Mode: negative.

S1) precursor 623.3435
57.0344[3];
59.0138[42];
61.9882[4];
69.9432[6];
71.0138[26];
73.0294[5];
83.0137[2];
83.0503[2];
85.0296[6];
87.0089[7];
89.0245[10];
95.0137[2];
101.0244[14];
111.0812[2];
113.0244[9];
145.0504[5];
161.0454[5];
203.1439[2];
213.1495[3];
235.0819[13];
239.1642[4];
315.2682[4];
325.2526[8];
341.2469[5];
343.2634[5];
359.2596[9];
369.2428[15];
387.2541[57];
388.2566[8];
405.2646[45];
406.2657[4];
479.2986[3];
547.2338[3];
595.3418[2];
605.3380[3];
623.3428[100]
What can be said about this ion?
By mass alone: 113.0244 C5H5O3-, 101.0244 C4H5O3-, 89.0245 C3H5O3-, 87.0089 C3H3O3-, 85.0296 C4H5O2-, 73.0294 C3H5O2-, 71.0138 C3H3O2-, 59.0138 C2H3O2-, 57.0344 C3H5O-. CE 27.5.

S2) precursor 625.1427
71.0139[2];
87.0088[2];
127.0037[4];
151.0038[8];
199.0402[4];
227.0349[3];
243.0302[4] C13H7O5-;
255.0293[2];
271.0247[60];
272.0291[4];
299.0196[100];
300.0257[17];
301.0351[41] C15H9O7-;
302.0393[3];
462.0801[24] C21H18O12-•;
463.0878[39] C21H19O12- (loss of C6H10O5);
464.0912[4];
625.1406[77] C27H29O17- (precursor)
Annotation?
[M-H]- of C27H30O17; a weak lead is q-Gal-glu, O=c1c(OC2OC(CO)C(O)C(O)C2O)c(-c2ccc(O)c(O)c2)oc2cc(OC3OC(CO)C(O)C(O)C3O)cc(O)c12 or something close to it. Estimated probability 0.65. CE 27.5.
Possible structures for C27H30O17 [M-H]- (probability): q-Gal-glu, O=c1c(OC2OC(CO)C(O)C(O)C2O)c(-c2ccc(O)c(O)c2)oc2cc(OC3OC(CO)C(O)C(O)C3O)cc(O)c12, p=0.65 | COC1OC(Oc2cc(O)c3c(=O)c(OC4OC(CO)C(O)C(O)C4O)c(-c4ccc(O)c(O)c4)oc3c2)C(O)C(O)C1O, p=0.04 | not listed, p=0.31

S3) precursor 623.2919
55.0186[3];
59.0138[64] C2H3O2-;
61.9882[5];
71.0138[38] C3H3O2-;
72.9931[6] C2HO3-;
73.0295[7] C3H5O2-;
83.0139[6] C4H3O2-;
85.0296[12] C4H5O2-;
87.0089[5] C3H3O3-;
89.0244[22] C3H5O3-;
95.0135[4];
99.0087[4];
99.0449[3];
101.0245[22] C4H5O3-;
113.0246[16] C5H5O3-;
119.0347[8] C4H7O4-;
133.0297[11] C8H5O2-;
135.0449[3];
149.0240[3];
150.0317[4];
161.0245[26] C9H5O3-;
161.0451[2];
165.0549[4];
195.0655[4];
223.0608[5];
271.0240[3];
299.0200[6];
314.0424[7];
329.0298[7];
389.1611[5];
443.2285[100] C22H35O9- (loss of C6H12O6);
444.2310[9];
461.1653[2];
477.1043[7];
491.1161[3];
623.2903[66] C28H47O15- (precursor)
What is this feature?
Likely formula C28H48O15 ([M-H]-, ion C28H47O15-). Estimated probability 0.78. CE 27.5.

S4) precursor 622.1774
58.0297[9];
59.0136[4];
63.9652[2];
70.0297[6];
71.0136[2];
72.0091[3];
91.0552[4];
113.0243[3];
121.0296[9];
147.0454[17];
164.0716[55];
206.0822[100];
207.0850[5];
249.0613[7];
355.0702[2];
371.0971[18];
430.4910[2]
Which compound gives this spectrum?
By mass alone: 70.0297 C3H4NO-, 58.0297 C2H4NO-. CE 27.5.

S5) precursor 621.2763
59.0138[100] C2H3O2-;
69.0345[6] C4H5O-;
69.9173[6];
71.0138[25] C3H3O2-;
72.9929[4];
73.0295[12] C3H5O2-;
83.0139[3];
85.0296[15] C4H5O2-;
87.0087[4];
89.0246[17] C3H5O3-;
92.1163[2];
95.0138[3];
99.0088[4] C4H3O3-;
101.0244[14] C4H5O3-;
113.0247[11] C5H5O3-;
119.0352[6] C4H7O4-;
143.0346[2];
151.0033[2];
161.0456[7] C6H9O5-;
165.0401[3];
166.0273[3];
181.0505[7] C9H9O4-;
185.0091[3];
221.0974[4];
285.0414[2];
417.1556[12];
435.2213[2];
441.2136[17] C22H33O9- (loss of C6H12O6);
442.2145[2];
467.8787[2];
473.1451[10];
517.2653[38] C25H41O11- (loss of C3H4O4);
518.2704[5];
535.2775[18] C25H43O12- (loss of C3H2O3);
577.2845[4];
621.2810[10] C28H45O15- (precursor)
Best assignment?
Likely formula C28H46O15 ([M-H]-, ion C28H45O15-). Estimated probability 0.73. CE 27.5.

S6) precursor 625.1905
59.0138[100] C2H3O2-;
60.9931[5] CHO3-;
61.9883[47];
69.0346[3];
71.0138[41] C3H3O2-;
72.9931[8] C2HO3-;
73.0295[34] C3H5O2-;
75.0087[37] C2H3O3-;
83.0140[14] C4H3O2-;
85.0297[11] C4H5O2-;
87.0088[7] C3H3O3-;
88.9880[25] C2HO4-;
89.0243[9] C3H5O3-;
96.9599[3];
97.0295[4];
99.0090[6] C4H3O3-;
101.0244[31] C4H5O3-;
111.0089[4];
113.0245[14] C5H5O3-;
119.0350[6] C4H7O4-;
121.0295[5] C7H5O2-;
125.0251[4];
131.0352[3];
143.0356[4] C6H7O4-;
147.0452[8] C9H7O2-;
149.0454[5] C5H9O5-;
161.0453[7] C6H9O5-;
175.0766[5] C11H11O2-;
221.0671[5] C8H13O7-;
265.1447[11] C15H21O4-;
293.1393[11] C16H21O5-;
427.1958[6];
445.2456[6] C22H37O9- (loss of C4HClO6);
463.2546[4];
565.3170[5];
583.3293[6]
What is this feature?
Best ion formula, uncertain: C26H38ClO15-. Estimated probability 0.57. CE 27.5.

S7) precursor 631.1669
59.0138[9] C2H3O2-;
68.9982[5] C3HO2-;
71.0138[15] C3H3O2-;
72.9931[28] C2HO3-;
73.0293[4] C3H5O2-;
83.0138[4] C4H3O2-;
85.0294[4] C4H5O2-;
87.0087[25] C3H3O3-;
99.0090[9] C4H3O3-;
101.0244[4] C4H5O3-;
111.0088[5] C5H3O3-;
113.0243[4] C5H5O3-;
117.0195[15] C4H5O4-;
119.0504[35] C8H7O-;
127.0037[56] C5H3O4-;
129.0195[12] C5H5O4-;
141.0190[4] C6H5O4-;
147.0453[24] C9H7O2-;
157.0143[17] C6H5O5-;
163.0400[28] C9H7O3-;
169.0140[9] C7H5O5-;
173.0090[5] C6H5O6-;
175.0242[5];
195.0816[9] C14H11O-;
199.0252[13] C8H7O6-;
223.1129[5] C16H15O-;
229.0349[17];
267.1031[15] C17H15O3-;
287.0398[5];
295.0974[27] C18H15O4-;
296.1003[4];
305.0511[4] C11H13O10-;
311.0923[100] C18H15O5-;
312.0953[7];
319.0672[6] C12H15O10-;
413.1267[9] C22H21O8-
Identity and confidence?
Best ion formula, uncertain: C30H31O15-. Estimated probability 0.83. CE 27.5.

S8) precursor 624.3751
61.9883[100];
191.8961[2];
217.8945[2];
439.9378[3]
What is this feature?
Best ion formula, uncertain: C33H54NO10-. Estimated probability 0.54. CE 27.5.

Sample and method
Organism listed for the study: Euonymus alatus
Mass spectrometer: Q Exactive
Study: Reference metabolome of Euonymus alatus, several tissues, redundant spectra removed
